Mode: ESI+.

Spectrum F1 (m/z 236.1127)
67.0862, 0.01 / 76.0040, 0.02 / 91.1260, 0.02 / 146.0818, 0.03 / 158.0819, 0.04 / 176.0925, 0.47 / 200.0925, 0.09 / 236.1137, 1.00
Fragments with one fitting formula: 158.0819 C7H12NO3+, 146.0818 C6H12NO3+. tR 7.0 min.

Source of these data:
Species: Burkholderia_sp
Mass spectrometer: Q Exactive
Preparation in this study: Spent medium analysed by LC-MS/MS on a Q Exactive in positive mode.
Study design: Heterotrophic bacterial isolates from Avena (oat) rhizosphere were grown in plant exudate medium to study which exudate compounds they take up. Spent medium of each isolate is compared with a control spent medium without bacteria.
Material: spent medium
Strain: URHA0054
Method: Q Exactive, positive mode, LC-MS/MS
Treatment: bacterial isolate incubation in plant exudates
Dataset: Avena isolates exudates uptake
